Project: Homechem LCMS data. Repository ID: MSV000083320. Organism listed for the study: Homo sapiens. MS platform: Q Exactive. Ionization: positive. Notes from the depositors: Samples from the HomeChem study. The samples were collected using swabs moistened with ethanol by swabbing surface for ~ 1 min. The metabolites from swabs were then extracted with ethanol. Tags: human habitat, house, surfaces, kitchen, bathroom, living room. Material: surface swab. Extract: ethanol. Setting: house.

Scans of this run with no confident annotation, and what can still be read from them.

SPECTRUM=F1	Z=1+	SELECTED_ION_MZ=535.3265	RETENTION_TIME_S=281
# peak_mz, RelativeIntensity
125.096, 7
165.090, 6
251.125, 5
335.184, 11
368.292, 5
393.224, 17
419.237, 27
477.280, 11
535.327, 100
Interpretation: Tentative composition C30H47O8+. This scan alone may not settle the call.

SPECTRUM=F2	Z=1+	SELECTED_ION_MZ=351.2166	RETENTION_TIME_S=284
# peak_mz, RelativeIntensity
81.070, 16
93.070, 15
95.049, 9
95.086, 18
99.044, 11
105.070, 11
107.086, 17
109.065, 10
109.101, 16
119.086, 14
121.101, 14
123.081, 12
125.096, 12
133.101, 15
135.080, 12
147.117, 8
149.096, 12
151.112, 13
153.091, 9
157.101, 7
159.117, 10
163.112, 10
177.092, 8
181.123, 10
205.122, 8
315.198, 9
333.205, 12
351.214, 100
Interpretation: Tentative composition C18H32NaO5+. Confidence 0.58.
Assigned peaks: 81.070 C6H9+; 93.070 C7H9+; 95.049 C6H7O+; 95.086 C7H11+; 99.044 C5H7O2+; 105.070 C8H9+; 107.086 C8H11+; 109.065 C7H9O+; 109.101 C8H13+; 119.086 C9H11+; 121.101 C9H13+; 123.081 C8H11O+; 125.096 C8H13O+; 133.101 C10H13+; 135.080 C9H11O+; 147.117 C11H15+; 149.096 C10H13O+; 151.112 C10H15O+; 153.091 C9H13O2+; 157.101 C12H13+; 159.117 C12H15+; 163.112 C11H15O+; 177.092 C11H13O2+; 181.123 C11H17O2+; 333.205 C18H30NaO4+ (loss of H2O); 351.214 C18H32NaO5+ (precursor)

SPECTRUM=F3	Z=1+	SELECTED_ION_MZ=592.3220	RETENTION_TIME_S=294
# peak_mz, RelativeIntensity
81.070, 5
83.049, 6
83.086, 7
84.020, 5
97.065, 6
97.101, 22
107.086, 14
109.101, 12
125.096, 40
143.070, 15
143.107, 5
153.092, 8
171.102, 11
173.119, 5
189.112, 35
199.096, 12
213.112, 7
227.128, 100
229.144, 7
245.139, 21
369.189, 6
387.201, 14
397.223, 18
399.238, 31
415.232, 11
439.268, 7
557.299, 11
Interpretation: Fragments with one fitting formula: 171.102 C9H15O3+, 153.092 C9H13O2+, 143.070 C7H11O3+, 125.096 C8H13O+, 109.101 C8H13+, 107.086 C8H11+, 97.101 C7H13+, 97.065 C6H9O+, 83.086 C6H11+, 83.049 C5H7O+, 81.070 C6H9+.

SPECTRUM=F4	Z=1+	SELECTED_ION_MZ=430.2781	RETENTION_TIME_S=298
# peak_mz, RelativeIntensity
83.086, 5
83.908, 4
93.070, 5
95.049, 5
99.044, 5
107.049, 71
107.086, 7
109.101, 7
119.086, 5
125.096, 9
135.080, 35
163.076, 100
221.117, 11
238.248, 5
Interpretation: Tentative composition C20H41NNaO7+. Another ion of the same compound would help confirm this. Confidence 0.78.
Assigned peaks: 83.086 C6H11+; 93.070 C7H9+; 95.049 C6H7O+; 99.044 C5H7O2+; 107.049 C7H7O+; 107.086 C8H11+; 109.101 C8H13+; 119.086 C9H11+; 125.096 C8H13O+; 135.080 C9H11O+; 163.076 C10H11O2+; 221.117 C13H17O3+

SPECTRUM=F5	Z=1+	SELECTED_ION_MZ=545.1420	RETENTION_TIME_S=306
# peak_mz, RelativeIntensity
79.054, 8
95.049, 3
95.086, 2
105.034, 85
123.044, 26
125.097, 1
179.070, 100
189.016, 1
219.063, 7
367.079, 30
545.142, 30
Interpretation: Ranked ion formulas (unconfirmed): C28H26NaO10+, score 0.59. The first would be C28H26O10 as [M+Na]+. If C28H26NaO10+: assigned ions: 367.079 C18H16NaO7+, 219.063 C10H12NaO4+, 179.070 C10H11O3+, 123.044 C7H7O2+, 105.034 C7H5O+, 79.054 C6H7+.

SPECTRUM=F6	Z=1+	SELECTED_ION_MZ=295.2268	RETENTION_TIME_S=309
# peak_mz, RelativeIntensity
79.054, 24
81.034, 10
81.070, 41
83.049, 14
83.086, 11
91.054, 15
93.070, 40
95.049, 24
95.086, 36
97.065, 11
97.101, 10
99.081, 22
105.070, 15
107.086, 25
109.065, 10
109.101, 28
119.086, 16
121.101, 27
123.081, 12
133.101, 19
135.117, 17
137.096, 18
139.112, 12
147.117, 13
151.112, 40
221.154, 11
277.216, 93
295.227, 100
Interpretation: C18H31O3+; most likely C18H30O3 as [M+H]+. No structure assigned. Likely class: Fatty Acyls. Confidence 0.95.
Assigned peaks: 79.054 C6H7+; 81.034 C5H5O+; 81.070 C6H9+; 83.049 C5H7O+; 83.086 C6H11+; 91.054 C7H7+; 93.070 C7H9+; 95.049 C6H7O+; 95.086 C7H11+; 97.065 C6H9O+; 97.101 C7H13+; 99.081 C6H11O+; 105.070 C8H9+; 107.086 C8H11+; 109.065 C7H9O+; 109.101 C8H13+; 119.086 C9H11+; 121.101 C9H13+; 123.081 C8H11O+; 133.101 C10H13+; 135.117 C10H15+; 137.096 C9H13O+; 139.112 C9H15O+; 147.117 C11H15+; 151.112 C10H15O+; 221.154 C14H21O2+ (loss of C4H10O); 277.216 C18H29O2+ (loss of H2O); 295.227 C18H31O3+ (precursor)

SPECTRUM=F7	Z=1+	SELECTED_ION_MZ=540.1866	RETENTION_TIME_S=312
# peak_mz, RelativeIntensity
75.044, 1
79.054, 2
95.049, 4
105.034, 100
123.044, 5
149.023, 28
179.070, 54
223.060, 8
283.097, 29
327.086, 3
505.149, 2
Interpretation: Ranked ion formulas (unconfirmed): C28H30NO10+, score 0.83; C20H34N3O12S+, score 0.09. If C28H30NO10+: fragment formulas: 283.097 C17H15O4+, 223.060 C11H11O5+, 179.070 C10H11O3+, 149.023 C8H5O3+, 123.044 C7H7O2+, 105.034 C7H5O+.

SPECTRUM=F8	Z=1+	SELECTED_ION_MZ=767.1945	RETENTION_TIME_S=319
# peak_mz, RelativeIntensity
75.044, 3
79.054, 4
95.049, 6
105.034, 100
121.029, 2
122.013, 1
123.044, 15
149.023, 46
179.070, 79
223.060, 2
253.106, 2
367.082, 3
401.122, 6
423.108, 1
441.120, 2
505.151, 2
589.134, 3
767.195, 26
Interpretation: Fragments with one fitting formula: 123.044 C7H7O2+, 95.049 C6H7O+.
